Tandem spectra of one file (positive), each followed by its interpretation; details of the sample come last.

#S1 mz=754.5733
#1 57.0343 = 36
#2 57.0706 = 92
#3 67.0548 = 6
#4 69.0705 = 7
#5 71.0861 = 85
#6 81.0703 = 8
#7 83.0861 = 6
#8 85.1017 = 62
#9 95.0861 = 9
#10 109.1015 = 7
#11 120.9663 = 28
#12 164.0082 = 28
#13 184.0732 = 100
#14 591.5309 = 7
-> Best ion formula, uncertain: C43H81NO7P+. This spectrum alone may not be enough to confirm it. Confidence 0.52. Elutes at 23.4 min.
Annotated peaks: 184.0732 C5H15NO4P+; 109.1015 C8H13+; 95.0861 C7H11+; 85.1017 C6H13+; 83.0861 C6H11+; 81.0703 C6H9+; 71.0861 C5H11+; 69.0705 C5H9+; 67.0548 C5H7+; 57.0706 C4H9+; 57.0343 C3H5O+

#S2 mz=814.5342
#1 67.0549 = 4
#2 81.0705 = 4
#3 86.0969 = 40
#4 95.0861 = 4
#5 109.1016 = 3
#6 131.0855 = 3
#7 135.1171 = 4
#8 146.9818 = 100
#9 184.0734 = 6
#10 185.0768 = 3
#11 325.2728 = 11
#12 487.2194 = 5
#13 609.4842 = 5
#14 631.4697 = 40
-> Likely formula C45H78NO8P ([M+Na]+, ion C45H78NNaO8P+). Likely class: Glycerophospholipids. Confidence 0.85. Elutes at 23.6 min.
Annotated peaks: 325.2728 C18H38NaO3+; 146.9818 C2H5NaO4P+; 86.0969 C5H12N+; 81.0705 C6H9+

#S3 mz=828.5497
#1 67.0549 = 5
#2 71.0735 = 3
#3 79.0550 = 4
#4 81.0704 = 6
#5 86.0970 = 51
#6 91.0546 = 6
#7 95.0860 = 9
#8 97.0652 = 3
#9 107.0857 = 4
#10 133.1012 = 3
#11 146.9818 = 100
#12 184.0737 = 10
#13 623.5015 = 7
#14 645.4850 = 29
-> Likely formula C46H80NO8P ([M+Na]+, ion C46H80NNaO8P+). Likely class: Glycerophospholipids. Confidence 0.86. Elutes at 24.2 min.
Annotated peaks: 645.4850 C34H71NaO7P+; 146.9818 C2H5NaO4P+; 95.0860 C7H11+; 91.0546 C7H7+; 86.0970 C5H12N+; 81.0704 C6H9+; 67.0549 C5H7+

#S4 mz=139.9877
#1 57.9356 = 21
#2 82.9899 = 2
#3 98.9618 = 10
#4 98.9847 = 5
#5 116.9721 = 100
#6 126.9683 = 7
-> Reads as inorganic or metal-containing ion. Confidence 0.80. Elutes at 24.3 min.

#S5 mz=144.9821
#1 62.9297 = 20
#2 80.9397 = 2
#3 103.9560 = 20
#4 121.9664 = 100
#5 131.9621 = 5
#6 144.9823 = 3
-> Reads as inorganic or metal-containing ion. Confidence 0.80. Elutes at 24.5 min.

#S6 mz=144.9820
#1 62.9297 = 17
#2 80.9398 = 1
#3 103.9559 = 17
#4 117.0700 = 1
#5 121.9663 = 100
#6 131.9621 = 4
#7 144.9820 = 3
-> Reads as inorganic or metal-containing ion. Confidence 0.80. Elutes at 24.0 min.

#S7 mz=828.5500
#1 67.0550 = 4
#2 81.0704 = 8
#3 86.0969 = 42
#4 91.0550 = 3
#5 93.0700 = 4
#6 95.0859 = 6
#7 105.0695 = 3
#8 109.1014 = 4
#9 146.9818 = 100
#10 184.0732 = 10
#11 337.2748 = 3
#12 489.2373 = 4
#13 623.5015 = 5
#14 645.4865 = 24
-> Likely formula C46H80NO8P ([M+Na]+, ion C46H80NNaO8P+). Likely class: Glycerophospholipids. Confidence 0.86. Elutes at 24.1 min.
Annotated peaks: 146.9818 C2H5NaO4P+; 95.0859 C7H11+; 86.0969 C5H12N+; 81.0704 C6H9+

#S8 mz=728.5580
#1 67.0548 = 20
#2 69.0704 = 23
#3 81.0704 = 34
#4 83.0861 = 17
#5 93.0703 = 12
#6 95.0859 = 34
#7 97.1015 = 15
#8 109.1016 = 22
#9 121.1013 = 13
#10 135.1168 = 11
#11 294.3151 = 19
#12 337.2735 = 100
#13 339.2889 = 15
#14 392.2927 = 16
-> The ion is C41H79NO7P+. Likely class: Glycerophospholipids. Confidence 1.00. Elutes at 23.4 min.
Annotated peaks: 392.2927 C20H43NO4P+; 135.1168 C10H15+; 121.1013 C9H13+; 109.1016 C8H13+; 97.1015 C7H13+; 95.0859 C7H11+; 93.0703 C7H9+; 83.0861 C6H11+; 81.0704 C6H9+; 69.0704 C5H9+; 67.0548 C5H7+

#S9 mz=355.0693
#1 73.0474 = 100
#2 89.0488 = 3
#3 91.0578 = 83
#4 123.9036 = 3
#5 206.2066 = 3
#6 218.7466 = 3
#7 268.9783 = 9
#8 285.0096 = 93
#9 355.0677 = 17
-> Reads as siloxane background ion. Confidence 0.95. Elutes at 24.4 min.

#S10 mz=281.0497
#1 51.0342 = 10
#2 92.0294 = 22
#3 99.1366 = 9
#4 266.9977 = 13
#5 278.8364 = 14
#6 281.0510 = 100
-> Reads as siloxane background ion. This scan alone may not settle the call. Confidence 0.93. Elutes at 24.2 min.

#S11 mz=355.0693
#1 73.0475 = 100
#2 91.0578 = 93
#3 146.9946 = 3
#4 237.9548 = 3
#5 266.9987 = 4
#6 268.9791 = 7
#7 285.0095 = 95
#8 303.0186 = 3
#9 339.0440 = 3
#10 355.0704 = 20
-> Reads as siloxane background ion. Confidence 0.95. Elutes at 24.2 min.

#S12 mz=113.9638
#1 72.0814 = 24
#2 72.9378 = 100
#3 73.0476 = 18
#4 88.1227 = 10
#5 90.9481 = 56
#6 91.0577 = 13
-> Likely iron adduct ion: FeC2H4NO+. Confidence 0.97. Elutes at 23.3 min.

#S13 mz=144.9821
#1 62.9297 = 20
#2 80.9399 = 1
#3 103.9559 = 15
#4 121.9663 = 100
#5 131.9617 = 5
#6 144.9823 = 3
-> Reads as inorganic or metal-containing ion. Confidence 0.80. Elutes at 23.8 min.

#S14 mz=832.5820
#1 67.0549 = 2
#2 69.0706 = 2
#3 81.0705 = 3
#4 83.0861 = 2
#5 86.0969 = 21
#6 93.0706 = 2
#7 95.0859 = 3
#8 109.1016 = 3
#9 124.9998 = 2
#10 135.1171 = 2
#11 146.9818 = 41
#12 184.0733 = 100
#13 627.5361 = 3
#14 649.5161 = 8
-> Best ion formula, uncertain: C46H84NNaO8P+. Likely class: Glycerophospholipids. Confidence 0.81. Elutes at 24.5 min.
Annotated peaks: 146.9818 C2H5NaO4P+; 86.0969 C5H12N+

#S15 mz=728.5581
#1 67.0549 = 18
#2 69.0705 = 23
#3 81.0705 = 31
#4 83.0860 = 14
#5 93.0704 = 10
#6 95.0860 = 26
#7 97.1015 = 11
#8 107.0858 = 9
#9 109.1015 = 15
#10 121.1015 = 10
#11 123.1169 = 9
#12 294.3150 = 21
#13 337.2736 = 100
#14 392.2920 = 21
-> The ion is C41H79NO7P+. Likely class: Glycerophospholipids. Confidence 1.00. Elutes at 24.2 min.
Annotated peaks: 123.1169 C9H15+; 121.1015 C9H13+; 109.1015 C8H13+; 107.0858 C8H11+; 97.1015 C7H13+; 95.0860 C7H11+; 93.0704 C7H9+; 83.0860 C6H11+; 81.0705 C6H9+; 69.0705 C5H9+; 67.0549 C5H7+

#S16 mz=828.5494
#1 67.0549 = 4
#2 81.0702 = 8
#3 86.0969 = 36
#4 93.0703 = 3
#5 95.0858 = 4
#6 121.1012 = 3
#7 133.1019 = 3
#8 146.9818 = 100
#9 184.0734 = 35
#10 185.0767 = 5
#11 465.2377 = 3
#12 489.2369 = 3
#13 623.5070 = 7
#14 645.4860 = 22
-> Likely formula C46H80NO8P ([M+Na]+, ion C46H80NNaO8P+). Likely class: Glycerophospholipids. Confidence 0.81. Elutes at 23.5 min.
Annotated peaks: 623.5070 C41H67O4+; 146.9818 C2H5NaO4P+; 95.0858 C7H11+; 86.0969 C5H12N+; 81.0702 C6H9+

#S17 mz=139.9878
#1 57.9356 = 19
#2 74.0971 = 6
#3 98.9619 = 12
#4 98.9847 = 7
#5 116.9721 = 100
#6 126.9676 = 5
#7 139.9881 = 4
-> Reads as inorganic or metal-containing ion. Confidence 0.80. Elutes at 24.1 min.

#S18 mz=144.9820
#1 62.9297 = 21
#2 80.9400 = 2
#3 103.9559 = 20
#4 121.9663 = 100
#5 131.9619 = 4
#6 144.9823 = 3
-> Reads as inorganic or metal-containing ion. Confidence 0.80. Elutes at 23.6 min.

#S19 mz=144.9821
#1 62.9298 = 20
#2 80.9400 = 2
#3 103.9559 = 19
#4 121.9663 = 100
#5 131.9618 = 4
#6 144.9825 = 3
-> Reads as inorganic or metal-containing ion. Confidence 0.80. Elutes at 24.3 min.

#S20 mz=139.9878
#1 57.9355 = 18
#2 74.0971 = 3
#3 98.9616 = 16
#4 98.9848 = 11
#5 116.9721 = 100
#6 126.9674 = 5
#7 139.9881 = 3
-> Reads as inorganic or metal-containing ion. Confidence 0.80. Elutes at 23.6 min.

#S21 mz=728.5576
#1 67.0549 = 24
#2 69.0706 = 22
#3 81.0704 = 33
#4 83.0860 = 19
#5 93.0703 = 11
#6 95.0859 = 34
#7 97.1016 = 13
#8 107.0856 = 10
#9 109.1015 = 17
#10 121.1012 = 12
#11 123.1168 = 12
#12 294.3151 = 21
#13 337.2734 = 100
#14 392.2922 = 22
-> The ion is C41H79NO7P+. Likely class: Glycerophospholipids. Confidence 1.00. Elutes at 23.6 min.
Annotated peaks: 392.2922 C24H40O4+•; 123.1168 C9H15+; 121.1012 C9H13+; 109.1015 C8H13+; 107.0856 C8H11+; 97.1016 C7H13+; 95.0859 C7H11+; 93.0703 C7H9+; 83.0860 C6H11+; 81.0704 C6H9+; 69.0706 C5H9+; 67.0549 C5H7+

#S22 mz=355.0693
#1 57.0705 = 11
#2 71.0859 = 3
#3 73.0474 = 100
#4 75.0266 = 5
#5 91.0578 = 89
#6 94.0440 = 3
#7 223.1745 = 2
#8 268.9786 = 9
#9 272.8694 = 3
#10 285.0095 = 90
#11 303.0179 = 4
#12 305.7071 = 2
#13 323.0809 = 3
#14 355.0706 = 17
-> Reads as siloxane background ion. Confidence 0.95. Elutes at 23.8 min.

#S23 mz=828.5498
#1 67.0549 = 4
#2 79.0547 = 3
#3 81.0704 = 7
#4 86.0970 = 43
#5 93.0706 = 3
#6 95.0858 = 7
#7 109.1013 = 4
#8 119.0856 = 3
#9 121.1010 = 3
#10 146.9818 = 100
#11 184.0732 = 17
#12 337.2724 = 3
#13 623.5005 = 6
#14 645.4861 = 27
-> Likely formula C46H80NO8P ([M+Na]+, ion C46H80NNaO8P+). Likely class: Glycerophospholipids. Confidence 0.87. Elutes at 23.9 min.
Annotated peaks: 146.9818 C2H5NaO4P+; 109.1013 C8H13+; 95.0858 C7H11+; 86.0970 C5H12N+; 81.0704 C6H9+; 67.0549 C5H7+

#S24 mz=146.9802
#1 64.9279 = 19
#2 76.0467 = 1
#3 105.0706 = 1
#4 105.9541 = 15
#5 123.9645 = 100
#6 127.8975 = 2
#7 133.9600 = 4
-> Likely magnesium adduct ion: MgC2H4N2O2Cl+. Confidence 0.69. Elutes at 24.1 min.

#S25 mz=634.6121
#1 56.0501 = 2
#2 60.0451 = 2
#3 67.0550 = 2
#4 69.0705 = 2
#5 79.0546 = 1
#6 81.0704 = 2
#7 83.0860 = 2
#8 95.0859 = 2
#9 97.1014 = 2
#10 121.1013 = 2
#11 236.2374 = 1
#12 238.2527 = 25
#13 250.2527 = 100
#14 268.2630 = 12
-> The ion is C41H80NO3+. Elutes at 23.5 min.

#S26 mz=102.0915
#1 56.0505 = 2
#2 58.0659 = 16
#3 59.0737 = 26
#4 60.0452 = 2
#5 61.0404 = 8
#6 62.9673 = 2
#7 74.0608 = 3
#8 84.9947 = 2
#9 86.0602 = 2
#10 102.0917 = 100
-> Likely Glycine betaine aldehyde, C[N+](C)(C)CC=O (C5H12NO, [M]+). This scan alone may not settle the call. Confidence 0.78. Elutes at 23.4 min.
Annotated peaks: 102.0917 C5H12NO+ precursor; 86.0602 C4H8NO+ (CH4 lost); 74.0608 C3H8NO+ (C2H4 lost); 60.0452 C2H6NO+ (C3H6 lost); 58.0659 C3H8N+ dimethyliminium; 56.0505 C3H6N+ (C2H6O lost)
Structure candidates for C5H12NO [M]+, most likely first: 0.78 Glycine betaine aldehyde, C[N+](C)(C)CC=O; 0.22 none of these

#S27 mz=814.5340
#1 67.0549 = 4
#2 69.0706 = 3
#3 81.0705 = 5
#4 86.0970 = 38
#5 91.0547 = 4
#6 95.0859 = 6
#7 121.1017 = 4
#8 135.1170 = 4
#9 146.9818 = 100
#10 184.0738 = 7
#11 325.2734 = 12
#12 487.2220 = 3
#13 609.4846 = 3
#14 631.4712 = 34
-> Likely formula C45H78NO8P ([M+Na]+, ion C45H78NNaO8P+). Likely class: Glycerophospholipids. Confidence 0.85. Elutes at 23.4 min.
Annotated peaks: 146.9818 C2H5NaO4P+; 121.1017 C9H13+; 95.0859 C7H11+; 86.0970 C5H12N+; 81.0705 C6H9+

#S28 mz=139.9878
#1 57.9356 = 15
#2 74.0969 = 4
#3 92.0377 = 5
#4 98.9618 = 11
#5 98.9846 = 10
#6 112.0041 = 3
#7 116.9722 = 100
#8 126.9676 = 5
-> Reads as inorganic or metal-containing ion. Confidence 0.80. Elutes at 23.7 min.

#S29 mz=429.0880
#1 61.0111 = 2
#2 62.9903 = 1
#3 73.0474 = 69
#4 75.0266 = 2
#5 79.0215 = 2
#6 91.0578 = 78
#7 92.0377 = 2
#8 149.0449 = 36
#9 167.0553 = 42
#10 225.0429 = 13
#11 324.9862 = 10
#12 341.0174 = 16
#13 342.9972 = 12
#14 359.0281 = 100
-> Reads as siloxane background ion. Confidence 0.95. Elutes at 23.4 min.

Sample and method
Organism or sample type: Caenorhabditis elegans
MS platform: Q Exactive HF
Genotype: wild type (N2)
Method: MS2 acquisition: top5
Material: spent medium (exo-metabolome)
Data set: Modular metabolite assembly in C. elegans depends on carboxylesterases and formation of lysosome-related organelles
Keywords: metabolomics, C. elegans, carboxylesterase, biosynthesis, Lysosome related organelles, Gut granules
